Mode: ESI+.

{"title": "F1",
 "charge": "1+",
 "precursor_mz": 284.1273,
 "peak_list": [[284.128, 94, "C17H18NO3+ (precursor)"], [239.179, 5], [237.165, 5], [217.074, 5], [195.117, 5, "C15H15+"], [165.017, 4], [164.071, 42, "C9H10NO2+"], [161.096, 6, "C11H13O+"], [121.065, 100, "C8H9O+"], [120.081, 6, "C8H10N+"], [113.999, 4], [110.849, 5], [89.018, 4], [86.097, 10, "C5H12N+"], [84.081, 5, "C5H10N+"]]}
Result: Ion C17H18NO3+, likely [M+H]+ of C17H17NO3; structure open. Retention 3.0 min.

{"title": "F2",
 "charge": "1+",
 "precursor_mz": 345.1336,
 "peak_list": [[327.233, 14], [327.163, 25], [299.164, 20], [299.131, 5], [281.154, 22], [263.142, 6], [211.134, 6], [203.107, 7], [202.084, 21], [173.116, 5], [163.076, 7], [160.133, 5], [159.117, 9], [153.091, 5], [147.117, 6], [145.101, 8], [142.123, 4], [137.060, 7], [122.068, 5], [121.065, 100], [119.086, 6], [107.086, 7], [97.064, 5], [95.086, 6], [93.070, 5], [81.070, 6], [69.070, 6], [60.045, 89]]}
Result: Ion formula probably C19H21O6+. Retention 3.7 min.

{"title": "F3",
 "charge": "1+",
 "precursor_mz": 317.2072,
 "peak_list": [[317.209, 31, "C15H29N2O5+ (precursor)"], [254.173, 7], [222.741, 8], [203.104, 30, "C8H15N2O4+"], [180.076, 6], [164.831, 7], [147.113, 9, "C6H15N2O2+"], [142.087, 37, "C7H12NO2+"], [130.087, 41, "C6H12NO2+"], [128.071, 58, "C6H10NO2+"], [113.107, 6, "C6H13N2+"], [98.097, 9, "C6H12N+"], [86.097, 11, "C5H12N+"], [85.029, 5, "C4H5O2+"], [84.081, 100, "C5H10N+"], [82.066, 9, "C5H8N+"], [73.887, 6], [70.066, 13, "C4H8N+"], [58.914, 5], [51.970, 5]]}
Result: Ion C15H29N2O5+, likely [M+H]+ of C15H28N2O5; structure open. Likely class: Carboxylic acids and derivatives. Retention 1.1 min.

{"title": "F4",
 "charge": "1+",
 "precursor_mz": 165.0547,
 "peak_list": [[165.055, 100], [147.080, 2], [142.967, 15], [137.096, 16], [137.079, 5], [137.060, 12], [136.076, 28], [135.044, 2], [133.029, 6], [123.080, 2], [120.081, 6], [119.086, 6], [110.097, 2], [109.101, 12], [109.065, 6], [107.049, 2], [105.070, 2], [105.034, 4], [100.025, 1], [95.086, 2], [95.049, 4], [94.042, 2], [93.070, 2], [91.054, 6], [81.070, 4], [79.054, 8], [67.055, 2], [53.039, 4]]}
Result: Mass differences fit CO to 137.060, CH4O to 133.029, C2H2O3 to 91.054, C3H2O3 to 79.054. By mass alone: 137.060 C8H9O2+, 109.065 C7H9O+, 107.049 C7H7O+, 105.070 C8H9+, 95.049 C6H7O+, 93.070 C7H9+, 91.054 C7H7+, 79.054 C6H7+, 67.055 C5H7+, 53.039 C4H5+. Commonly read as 91.054 (benzyl or tropylium), though other structures fit. No formula scored well. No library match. Retention 3.0 min.

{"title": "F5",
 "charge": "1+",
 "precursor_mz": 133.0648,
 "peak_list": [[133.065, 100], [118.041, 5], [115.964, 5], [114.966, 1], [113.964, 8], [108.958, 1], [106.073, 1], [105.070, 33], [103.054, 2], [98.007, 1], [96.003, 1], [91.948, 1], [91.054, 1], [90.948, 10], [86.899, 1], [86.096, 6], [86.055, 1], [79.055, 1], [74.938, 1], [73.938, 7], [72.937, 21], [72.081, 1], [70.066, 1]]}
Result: Mass differences fit CO to 105.070. By mass alone: 105.070 C8H9+, 103.054 C8H7+, 86.096 C5H12N+. Commonly read as 86.096 (leucine or isoleucine immonium), though other structures fit. No formula scored well. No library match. Retention 2.0 min.

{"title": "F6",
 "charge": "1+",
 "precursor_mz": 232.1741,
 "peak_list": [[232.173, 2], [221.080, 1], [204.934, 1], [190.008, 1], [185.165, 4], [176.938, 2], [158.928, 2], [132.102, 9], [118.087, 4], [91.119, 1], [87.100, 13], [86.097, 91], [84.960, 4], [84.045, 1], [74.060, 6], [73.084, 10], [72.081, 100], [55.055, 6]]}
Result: [M+H]+ of C11H22N2O3; a weak lead is ValylIsoleucine, CCC(C)C(NC(=O)C(N)C(C)C)C(=O)O or something close to it. Likely class: Carboxylic acids and derivatives. The selected precursor is its M+1 isotope peak. Retention 0.8 min.

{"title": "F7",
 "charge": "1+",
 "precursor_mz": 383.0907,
 "peak_list": [[383.089, 9, "C19H16ClN4O3+ (precursor)"], [365.083, 11], [343.859, 8], [339.101, 6, "C18H16ClN4O+"], [338.089, 8], [337.086, 100, "C18H14ClN4O+"], [324.013, 6], [255.113, 57, "C15H15N2O2+"], [240.092, 6], [180.103, 7], [120.081, 8, "C8H10N+"], [112.906, 5], [110.072, 8, "C5H8N3+"], [86.097, 8], [84.081, 9, "C5H10N+"], [72.081, 32], [70.066, 8, "C4H8N+"], [54.961, 4]]}
Result: Ion formula probably C19H16ClN4O3+. Retention 2.3 min.

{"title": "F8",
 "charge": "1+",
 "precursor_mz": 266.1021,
 "peak_list": [[266.102, 90, "C13H16NO5+ (precursor)"], [248.901, 8], [248.092, 6, "C13H14NO4+"], [238.918, 6], [225.152, 8], [223.239, 6], [222.113, 100, "C12H16NO3+"], [220.906, 7], [220.097, 11, "C12H14NO3+"], [192.911, 30], [183.038, 7], [178.212, 7], [178.086, 24, "C10H12NO2+"], [163.124, 12], [146.060, 8, "C9H8NO+"], [120.081, 8, "C8H10N+"], [86.096, 6, "C5H12N+"], [84.959, 8], [69.034, 5, "C4H5O+"], [56.991, 5]]}
Result: Ion formula probably C13H16NO5+. Retention 1.7 min.

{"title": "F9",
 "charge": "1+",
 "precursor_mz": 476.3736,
 "peak_list": [[470.520, 6], [423.325, 100, "C29H43O2+"], [341.249, 8], [203.179, 5, "C15H23+"], [201.163, 6, "C15H21+"], [187.147, 6], [179.145, 6], [177.164, 53, "C13H21+"], [175.149, 8, "C13H19+"], [173.132, 6, "C13H17+"], [161.133, 12, "C12H17+"], [149.133, 12, "C11H17+"], [147.117, 11, "C11H15+"], [145.102, 10, "C11H13+"], [133.101, 8, "C10H13+"], [123.117, 9, "C9H15+"], [121.101, 33, "C9H13+"], [119.086, 14, "C9H11+"], [109.101, 13, "C8H13+"], [107.086, 9, "C8H11+"], [95.086, 14, "C7H11+"], [93.070, 7, "C7H9+"], [81.070, 24, "C6H9+"], [69.070, 6, "C5H9+"], [65.886, 6]]}
Result: Ion C29H50NO4+, likely [M+NH4]+ of C29H46O4; structure open. Retention 5.9 min.

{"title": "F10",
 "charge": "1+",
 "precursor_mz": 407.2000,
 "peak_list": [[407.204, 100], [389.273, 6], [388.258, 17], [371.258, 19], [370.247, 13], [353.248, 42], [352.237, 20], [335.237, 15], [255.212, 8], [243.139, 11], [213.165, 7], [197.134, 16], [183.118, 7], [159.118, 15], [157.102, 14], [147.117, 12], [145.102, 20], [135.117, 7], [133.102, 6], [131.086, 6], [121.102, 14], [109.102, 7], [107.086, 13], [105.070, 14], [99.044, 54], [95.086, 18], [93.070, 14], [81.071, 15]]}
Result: By mass alone: 157.102 C12H13+, 147.117 C11H15+, 145.102 C11H13+, 135.117 C10H15+, 133.102 C10H13+, 131.086 C10H11+, 121.102 C9H13+, 109.102 C8H13+, 107.086 C8H11+, 105.070 C8H9+, 99.044 C5H7O2+, 95.086 C7H11+, 93.070 C7H9+, 81.071 C6H9+. No formula scored well. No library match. Retention 4.1 min.

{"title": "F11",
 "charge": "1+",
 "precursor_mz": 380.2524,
 "peak_list": [[380.252, 100, "C18H35N3NaO4+ (precursor)"], [362.196, 3], [337.414, 3], [301.154, 20], [267.169, 35, "C12H24N2NaO3+"], [213.160, 3, "C11H21N2O2+"], [186.168, 11], [185.166, 6, "C10H21N2O+"], [164.069, 3, "C7H11NNaO2+"], [154.084, 23, "C6H13NNaO2+"], [120.081, 3, "C8H10N+"], [87.100, 5], [86.097, 27, "C5H12N+"], [72.081, 12, "C4H10N+"]]}
Result: Ion C18H35N3NaO4+, likely [M+Na]+ of C18H35N3O4; structure open. Retention 3.0 min.

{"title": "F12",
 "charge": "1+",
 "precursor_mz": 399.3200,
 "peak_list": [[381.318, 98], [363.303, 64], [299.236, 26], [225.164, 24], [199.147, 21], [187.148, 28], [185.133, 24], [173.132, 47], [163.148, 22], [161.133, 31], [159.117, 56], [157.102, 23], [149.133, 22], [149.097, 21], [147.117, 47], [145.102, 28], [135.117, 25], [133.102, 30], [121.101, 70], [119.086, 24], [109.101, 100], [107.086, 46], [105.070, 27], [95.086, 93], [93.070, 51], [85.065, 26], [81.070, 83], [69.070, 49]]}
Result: By mass alone: 163.148 C12H19+, 161.133 C12H17+, 159.117 C12H15+, 157.102 C12H13+, 149.133 C11H17+, 147.117 C11H15+, 145.102 C11H13+, 135.117 C10H15+, 133.102 C10H13+, 121.101 C9H13+, 119.086 C9H11+, 109.101 C8H13+, 107.086 C8H11+, 105.070 C8H9+, 95.086 C7H11+, 93.070 C7H9+, 85.065 C5H9O+, 81.070 C6H9+, 69.070 C5H9+. No formula scored well. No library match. Retention 5.2 min.

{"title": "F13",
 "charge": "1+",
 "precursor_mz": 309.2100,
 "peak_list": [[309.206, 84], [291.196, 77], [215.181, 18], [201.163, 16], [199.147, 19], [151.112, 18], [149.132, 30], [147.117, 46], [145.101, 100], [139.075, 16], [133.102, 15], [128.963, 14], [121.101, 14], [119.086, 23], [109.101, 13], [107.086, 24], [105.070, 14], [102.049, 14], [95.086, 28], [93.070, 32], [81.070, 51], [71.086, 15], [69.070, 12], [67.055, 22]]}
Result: By mass alone: 149.132 C11H17+, 147.117 C11H15+, 145.101 C11H13+, 121.101 C9H13+, 119.086 C9H11+, 109.101 C8H13+, 107.086 C8H11+, 105.070 C8H9+, 95.086 C7H11+, 93.070 C7H9+, 81.070 C6H9+, 71.086 C5H11+, 69.070 C5H9+, 67.055 C5H7+. No formula scored well. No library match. Retention 5.5 min.

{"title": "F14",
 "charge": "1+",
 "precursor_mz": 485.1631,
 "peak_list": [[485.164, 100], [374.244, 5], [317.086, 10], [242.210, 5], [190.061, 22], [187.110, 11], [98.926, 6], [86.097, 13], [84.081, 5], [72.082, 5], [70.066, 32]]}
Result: By mass alone: 86.097 C5H12N+, 84.081 C5H10N+, 72.082 C4H10N+, 70.066 C4H8N+. Commonly read as 86.097 (leucine or isoleucine immonium), 84.081 (lysine or pipecolate immonium), 70.066 (proline immonium), though other structures fit. No formula scored well. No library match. Retention 2.8 min.

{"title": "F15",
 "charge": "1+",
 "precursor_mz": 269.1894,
 "peak_list": [[269.190, 100, "C19H25O+ (precursor)"], [251.180, 11, "C19H23+"], [241.194, 7], [236.881, 6], [223.112, 6], [211.148, 10, "C16H19+"], [210.103, 14], [209.132, 7, "C16H17+"], [195.117, 7, "C15H15+"], [185.133, 9, "C14H17+"], [171.080, 6], [159.117, 9, "C12H15+"], [157.102, 7], [147.081, 8, "C10H11O+"], [143.086, 7, "C11H11+"], [137.841, 5], [131.086, 7, "C10H11+"], [110.852, 6], [109.102, 9, "C8H13+"], [105.070, 7, "C8H9+"], [95.086, 11, "C7H11+"], [93.070, 6, "C7H9+"], [91.054, 11, "C7H7+"], [81.070, 11, "C6H9+"], [79.985, 5], [78.034, 6], [51.909, 5]]}
Result: Ion formula probably C19H25O+. Retention 5.3 min.

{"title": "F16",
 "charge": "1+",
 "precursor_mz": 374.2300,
 "peak_list": [[227.176, 11, "C12H23N2O2+"], [218.247, 5], [205.259, 6], [199.181, 32, "C11H23N2O+"], [149.162, 4], [130.050, 6, "C5H8NO3+"], [122.011, 4], [111.142, 4], [86.097, 100, "C5H12N+"], [84.081, 6, "C5H10N+"], [72.081, 5, "C4H10N+"]]}
Result: [M+H]+ of C17H31N3O6; a weak lead is Ile-Ile-Glu, CCC(C)C(N)C(=O)NC(C(=O)NC(CCC(=O)O)C(=O)O)C(C)CC or something close to it. Retention 1.1 min.
Structure candidates for C17H31N3O6 [M+H]+, most likely first: 0.16 Ile-Ile-Glu, CCC(C)C(N)C(=O)NC(C(=O)NC(CCC(=O)O)C(=O)O)C(C)CC; 0.10 Leu-Leu-Glu, CC(C)CC(N)C(=O)NC(CC(C)C)C(=O)NC(CCC(=O)O)C(=O)O; 0.07 Ile-Leu-Glu, CCC(C)C(N)C(=O)NC(CC(C)C)C(=O)NC(CCC(=O)O)C(=O)O; 0.05 Leu-Ile-Glu, CCC(C)C(NC(=O)C(N)CC(C)C)C(=O)NC(CCC(=O)O)C(=O)O; 0.62 not listed

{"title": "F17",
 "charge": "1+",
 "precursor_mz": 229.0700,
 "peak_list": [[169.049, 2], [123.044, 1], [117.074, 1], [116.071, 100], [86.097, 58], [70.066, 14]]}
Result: By mass alone: 70.066 C4H8N+. No formula scored well. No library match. Retention 1.1 min.

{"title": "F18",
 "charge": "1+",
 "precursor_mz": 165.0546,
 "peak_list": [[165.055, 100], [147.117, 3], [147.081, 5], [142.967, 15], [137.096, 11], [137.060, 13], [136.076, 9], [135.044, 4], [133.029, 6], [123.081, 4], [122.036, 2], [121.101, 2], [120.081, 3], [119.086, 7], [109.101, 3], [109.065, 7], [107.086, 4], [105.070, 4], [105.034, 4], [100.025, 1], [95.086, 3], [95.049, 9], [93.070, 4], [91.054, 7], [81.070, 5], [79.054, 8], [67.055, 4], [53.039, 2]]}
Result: Mass differences fit CO to 137.060, CH4O to 133.029, C2H2O3 to 91.054, C3H2O3 to 79.054. By mass alone: 109.065 C7H9O+, 105.070 C8H9+, 95.049 C6H7O+, 93.070 C7H9+, 91.054 C7H7+, 79.054 C6H7+, 67.055 C5H7+, 53.039 C4H5+. Commonly read as 91.054 (benzyl or tropylium), though other structures fit. No formula scored well. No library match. Retention 3.6 min.

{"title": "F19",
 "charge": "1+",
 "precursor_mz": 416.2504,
 "peak_list": [[285.157, 36, "C12H21N4O4+"], [268.128, 10], [240.136, 9], [230.911, 7], [186.088, 61, "C7H12N3O3+"], [169.062, 13, "C7H9N2O3+"], [168.077, 37, "C7H10N3O2+"], [150.949, 7], [150.814, 8], [140.091, 8], [139.923, 7], [132.102, 11, "C6H14NO2+"], [129.103, 9, "C6H13N2O+"], [129.066, 7, "C5H9N2O2+"], [109.066, 6, "C7H9O+"], [86.097, 69, "C5H12N+"], [84.081, 9, "C5H10N+"], [72.081, 100, "C4H10N+"], [70.065, 12, "C4H8N+"]]}
Result: Ion C18H34N5O6+, likely [M+H]+ of C18H33N5O6; structure open. Retention 2.2 min.

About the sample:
Organism: Rattus norvegicus
MS platform: Q Exactive
Preparation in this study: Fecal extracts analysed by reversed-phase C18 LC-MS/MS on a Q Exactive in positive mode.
Setting: normal light-dark cycle
Material: feces
Treatment: prebiotic diet
Dataset: ONR Primary - Rat - fecal
